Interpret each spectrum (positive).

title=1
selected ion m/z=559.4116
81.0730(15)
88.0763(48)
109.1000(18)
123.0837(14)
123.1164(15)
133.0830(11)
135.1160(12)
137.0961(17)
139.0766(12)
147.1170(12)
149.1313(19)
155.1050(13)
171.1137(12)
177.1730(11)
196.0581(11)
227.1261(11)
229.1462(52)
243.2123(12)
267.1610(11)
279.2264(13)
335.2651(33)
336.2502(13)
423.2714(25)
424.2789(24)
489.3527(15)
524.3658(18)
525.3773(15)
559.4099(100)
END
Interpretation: Small ions: 88.0763 C4H10NO+. Retention 9.1 min.

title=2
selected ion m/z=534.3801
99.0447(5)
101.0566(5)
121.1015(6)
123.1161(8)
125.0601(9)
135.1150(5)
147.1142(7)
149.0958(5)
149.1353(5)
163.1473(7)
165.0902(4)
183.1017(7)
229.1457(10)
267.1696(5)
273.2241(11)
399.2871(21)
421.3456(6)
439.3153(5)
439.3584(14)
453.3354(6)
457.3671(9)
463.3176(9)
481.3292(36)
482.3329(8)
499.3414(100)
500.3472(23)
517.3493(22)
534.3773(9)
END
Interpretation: Precursor loses H2O + NH3 to 499.3414. Retention 9.1 min.

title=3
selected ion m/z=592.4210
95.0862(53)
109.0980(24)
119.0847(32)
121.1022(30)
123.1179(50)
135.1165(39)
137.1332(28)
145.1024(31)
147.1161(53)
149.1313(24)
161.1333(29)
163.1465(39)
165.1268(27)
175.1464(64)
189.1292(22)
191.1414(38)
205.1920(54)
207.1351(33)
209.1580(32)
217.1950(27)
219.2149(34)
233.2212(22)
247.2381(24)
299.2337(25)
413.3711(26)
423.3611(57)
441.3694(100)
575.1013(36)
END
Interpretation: Tentative composition C34H58NO7+. Retention 9.1 min.

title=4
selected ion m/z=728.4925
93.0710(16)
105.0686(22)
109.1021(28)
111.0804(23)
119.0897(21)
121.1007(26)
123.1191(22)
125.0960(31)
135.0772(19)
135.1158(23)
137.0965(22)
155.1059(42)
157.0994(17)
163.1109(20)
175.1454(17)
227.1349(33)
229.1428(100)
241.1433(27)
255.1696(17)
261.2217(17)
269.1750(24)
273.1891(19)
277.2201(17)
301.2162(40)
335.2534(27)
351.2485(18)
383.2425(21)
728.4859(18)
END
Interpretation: Small ions: 109.1021 C8H13+, 93.0710 C7H9+. Retention 9.1 min.

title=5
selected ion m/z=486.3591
119.0848(6)
121.1020(4)
135.1173(3)
151.1120(3)
161.1326(3)
175.1479(9)
177.1633(7) C13H21+
187.1493(7) C14H19+
189.1627(9)
197.1189(4)
205.1586(16) C14H21O+
207.1738(16) C14H23O+
219.1745(4)
231.1746(5) C16H23O+
233.1535(100) C15H21O2+
234.1567(9)
235.1685(11)
249.1827(6)
405.3166(4) C29H41O+ (CH7NO3 lost)
423.3257(65) C29H43O2+ (CH5NO2 lost)
424.3281(13)
437.3383(5)
451.3203(37) C30H43O3+ (H2O + NH3 lost)
452.3244(7)
455.3516(9)
469.3314(79) C30H45O4+ (NH3 lost)
470.3330(11)
486.3568(17) precursor
END
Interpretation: Tentative composition C30H48NO4+. Estimated probability 0.88. Retention 9.1 min.

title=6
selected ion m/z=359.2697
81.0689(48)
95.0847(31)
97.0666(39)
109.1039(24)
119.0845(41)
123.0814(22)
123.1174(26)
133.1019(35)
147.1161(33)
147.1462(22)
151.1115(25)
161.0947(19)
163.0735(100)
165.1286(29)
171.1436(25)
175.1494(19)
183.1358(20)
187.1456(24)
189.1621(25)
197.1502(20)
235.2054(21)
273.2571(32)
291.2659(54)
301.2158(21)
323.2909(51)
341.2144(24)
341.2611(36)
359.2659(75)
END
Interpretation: Precursor loses H2O to 341.2611. Small ions: 165.1286 C11H17O+, 123.0814 C8H11O+. Retention 9.1 min.

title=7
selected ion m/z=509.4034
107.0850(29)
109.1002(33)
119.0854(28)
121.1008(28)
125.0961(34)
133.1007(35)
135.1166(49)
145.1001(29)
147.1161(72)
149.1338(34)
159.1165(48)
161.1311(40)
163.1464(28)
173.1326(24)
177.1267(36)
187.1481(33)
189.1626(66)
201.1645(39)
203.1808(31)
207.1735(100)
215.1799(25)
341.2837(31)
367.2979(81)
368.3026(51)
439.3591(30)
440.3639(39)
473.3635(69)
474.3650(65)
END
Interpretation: Tentative composition C30H54NO5+. The selected precursor is its M+1 isotope peak. Retention 9.2 min.

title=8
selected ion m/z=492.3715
95.0864(14) C7H11+
109.1004(25)
121.1012(24)
123.1164(16)
135.1170(17)
137.0959(14) C9H13O+
149.0954(15)
149.1315(16)
167.1065(33) C10H15O2+
175.1477(19)
193.1216(37)
211.1332(18) C12H19O3+
219.2090(34)
221.2245(14)
245.2268(43) C18H29+
263.2372(34) C18H31O+
291.2315(100) C19H31O2+
341.2853(16) C24H37O+
411.3252(25) C28H43O2+ (CH7NO3 lost)
423.3590(20)
429.3356(35) C28H45O3+ (CH5NO2 lost)
439.3199(23) C29H43O3+ (2 H2O + NH3 lost)
439.3526(22)
441.3718(18)
457.3327(95) C29H45O4+ (H2O + NH3 lost)
458.3364(19)
475.3403(78)
492.3662(29) precursor
END
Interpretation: Tentative composition C29H50NO5+. Estimated probability 0.75. Retention 9.2 min.

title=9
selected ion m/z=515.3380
95.0858(4) C7H11+
107.0878(5)
109.1029(5)
123.1170(3)
133.1018(3)
137.1299(5)
151.1122(41) C10H15O+
152.1128(3)
159.1203(3)
177.0914(10) C11H13O2+
187.1485(3) C14H19+
193.1198(3)
207.1356(3)
219.1407(4)
303.2273(6)
331.2278(3) C21H31O3+
405.3016(4) C25H41O4+
437.2688(11) C28H37O4+ (C3H10O2 lost)
437.3413(5) C30H45O2+ (CH2O4 lost)
438.3445(6)
455.2741(5)
463.3230(5)
479.3349(3)
481.3293(30)
482.3368(8)
497.3265(40) C31H45O5+ (H2O lost)
498.3322(10)
515.3369(100) precursor
END
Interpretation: Tentative composition C31H47O6+. May be an in-source fragment. Estimated probability 0.68. Retention 9.2 min.

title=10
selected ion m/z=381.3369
81.0698(35) C6H9+
83.0856(11) C6H11+
93.0698(4)
95.0853(71) C7H11+
96.0891(4)
97.1010(15) C7H13+
107.0862(4) C8H11+
109.1010(56) C8H13+
111.1164(15) C8H15+
121.1011(11)
123.1168(31)
125.1315(6)
135.1161(13)
137.1326(20) C10H17+
149.1310(14)
151.1483(12) C11H19+
163.1482(9)
165.1631(6)
177.1638(4) C13H21+
207.2123(4)
233.2299(3)
265.2521(4) C18H33O+
279.2667(4)
303.3036(33)
304.3036(5)
321.3141(100)
322.3187(15)
381.3362(3) precursor
END
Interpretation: Tentative composition C24H45O3+. Estimated probability 0.79. Retention 9.2 min.

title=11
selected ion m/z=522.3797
95.0863(17) C7H11+
107.0865(18) C8H11+
109.1010(28) C8H13+
121.1011(19)
123.1165(18)
135.1165(20)
147.1171(26)
149.1318(43)
151.1113(11) C10H15O+
159.1177(11)
161.0967(18) C11H13O+
161.1329(11)
163.1481(28)
165.0918(12) C10H13O2+
167.1064(13) C10H15O2+
175.1107(11)
179.1065(14) C11H15O2+
193.1235(20) C12H17O2+
203.1067(13) C13H15O2+
219.2103(62) C16H27+
221.1163(100)
239.1278(41) C13H19O4+
455.3506(13)
459.3441(18)
469.3311(16) C30H45O4+ (2 H2O + NH3 lost)
477.3579(27) C29H49O5+ (CH3NO lost)
487.3425(30) C30H47O5+ (H2O + NH3 lost)
505.3535(27) C30H49O6+ (NH3 lost)
END
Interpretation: Ion C30H52NO6+, likely [M+NH4]+ of C30H48O6; structure open. Estimated probability 0.94. Retention 9.2 min.

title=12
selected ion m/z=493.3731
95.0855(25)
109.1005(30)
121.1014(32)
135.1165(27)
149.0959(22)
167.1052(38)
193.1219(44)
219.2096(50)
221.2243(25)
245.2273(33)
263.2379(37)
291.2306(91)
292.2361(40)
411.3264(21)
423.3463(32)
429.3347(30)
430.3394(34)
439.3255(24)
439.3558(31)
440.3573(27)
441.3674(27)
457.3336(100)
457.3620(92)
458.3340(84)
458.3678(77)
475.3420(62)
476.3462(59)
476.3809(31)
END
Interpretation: Tentative composition C29H50NO5+. The selected precursor is its M+1 isotope peak. Retention 9.2 min.

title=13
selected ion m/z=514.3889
95.0845(3)
109.1003(4)
119.0851(3) C9H11+
121.0997(5)
123.1179(4)
135.1173(6)
145.0999(3)
147.1169(4)
149.1329(5)
159.1169(5)
161.1359(3)
163.1126(6) C11H15O+
173.1332(5) C13H17+
187.1544(4)
201.1627(4)
203.1781(3)
311.2332(6)
329.2479(38) C22H33O2+
419.3284(8)
437.3393(50)
438.3457(7)
455.3542(20) C30H47O3+ (C2H5NO lost)
479.3423(5)
479.3706(4)
482.3250(6)
496.3826(16) C32H50NO3+ (H2O lost)
497.3647(29) C32H49O4+ (NH3 lost)
514.3892(100) precursor
END
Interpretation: Tentative composition C32H52NO4+. Estimated probability 0.83. Retention 9.2 min.

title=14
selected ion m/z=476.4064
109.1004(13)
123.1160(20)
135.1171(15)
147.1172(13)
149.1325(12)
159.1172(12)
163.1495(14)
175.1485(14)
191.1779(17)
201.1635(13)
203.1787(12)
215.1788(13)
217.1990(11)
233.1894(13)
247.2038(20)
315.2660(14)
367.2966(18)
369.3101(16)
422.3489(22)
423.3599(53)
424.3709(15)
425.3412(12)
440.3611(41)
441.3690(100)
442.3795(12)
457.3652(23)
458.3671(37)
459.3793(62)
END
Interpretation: Precursor loses NH3 to 459.3793, H2O + NH3 to 441.3690. Retention 9.3 min.

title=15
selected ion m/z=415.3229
81.0694(5) C6H9+
91.0556(6) C7H7+
95.0856(21) C7H11+
97.1004(10)
109.1014(18) C8H13+
111.1182(8) C8H15+
123.1164(10)
125.1317(6)
135.1167(7)
137.1329(11) C10H17+
149.1350(7)
151.1472(6)
163.1479(5)
165.1653(6) C12H21+
175.0987(5)
187.1464(4)
193.1960(5) C14H25+
207.1736(5)
207.2092(5)
213.0745(4)
265.2563(4)
303.3054(29) C22H39+
321.3149(100)
379.3014(8) C27H39O+ (2 H2O lost)
381.3362(7)
397.3111(29) C27H41O2+ (H2O lost)
398.3123(5)
415.3199(63) precursor
END
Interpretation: Tentative composition C27H43O3+. Estimated probability 0.81. Retention 9.3 min.

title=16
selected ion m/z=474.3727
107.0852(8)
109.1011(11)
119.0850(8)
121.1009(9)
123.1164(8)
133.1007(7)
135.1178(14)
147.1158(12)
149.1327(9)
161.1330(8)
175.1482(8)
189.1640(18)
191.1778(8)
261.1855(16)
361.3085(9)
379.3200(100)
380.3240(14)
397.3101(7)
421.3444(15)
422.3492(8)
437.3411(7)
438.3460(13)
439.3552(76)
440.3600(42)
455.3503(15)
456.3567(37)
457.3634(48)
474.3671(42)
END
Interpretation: Small ions: 109.1011 C8H13+. Retention 9.3 min.

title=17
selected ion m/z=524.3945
107.0860(17) C8H11+
109.1015(7) C8H13+
121.1019(13)
125.0965(16) C8H13O+
151.1114(27) C10H15O+
153.0915(7) C9H13O2+
165.1268(24)
169.1214(76)
183.1366(11)
221.2278(5) C16H29+
247.2437(8) C18H31+
275.2383(11) C19H31O+
279.2299(27)
293.2471(55) C19H33O2+
294.2470(8)
307.2275(56) C19H31O3+
308.2333(7)
319.2634(61) C21H35O2+
320.2622(7)
321.2409(100)
322.2447(17)
325.2359(10)
339.2546(19) C20H35O4+
347.2574(10) C22H35O3+
471.3486(7) C30H47O4+ (2 H2O + NH3 lost)
489.3601(16) C30H49O5+ (H2O + NH3 lost)
507.3651(11)
524.3884(7)
END
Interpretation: Tentative composition C30H54NO6+. Estimated probability 0.57. Retention 9.3 min.

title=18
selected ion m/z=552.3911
95.0849(9) C7H11+
107.0856(18) C8H11+
109.1006(23) C8H13+
111.0790(6)
123.0806(9) C8H11O+
123.1180(10)
125.0956(100) C8H13O+
135.1163(7)
143.1075(23) C8H15O2+
147.1152(9)
149.0955(10)
149.1326(7)
153.0910(8) C9H13O2+
159.1164(7)
161.1328(10)
167.1045(6)
175.1122(7) C12H15O+
175.1480(10)
189.1327(7)
245.2251(8)
273.2210(13) C19H29O+
315.2279(6)
333.2422(40) C21H33O3+
334.2441(8)
363.2460(7)
503.3362(13) C30H47O6+ (CH7NO lost)
535.3610(23)
552.3884(21) precursor
END
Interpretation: Tentative composition C31H54NO7+. Estimated probability 0.63. Retention 9.3 min.

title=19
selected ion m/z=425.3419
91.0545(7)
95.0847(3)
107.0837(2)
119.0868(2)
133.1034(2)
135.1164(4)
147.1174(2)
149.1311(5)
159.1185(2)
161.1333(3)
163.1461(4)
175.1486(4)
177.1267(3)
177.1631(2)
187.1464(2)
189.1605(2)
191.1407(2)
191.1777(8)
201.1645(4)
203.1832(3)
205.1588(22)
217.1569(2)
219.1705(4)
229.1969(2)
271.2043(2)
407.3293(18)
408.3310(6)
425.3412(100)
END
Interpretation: Tentative composition C29H45O2+. May be an in-source fragment. Retention 9.3 min.

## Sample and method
Source given for the study: eudicotyledons
Instrument: Maxis II q-TOF
Preparation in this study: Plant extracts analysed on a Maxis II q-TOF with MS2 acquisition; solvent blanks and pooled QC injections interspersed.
Data set: Various plant parts
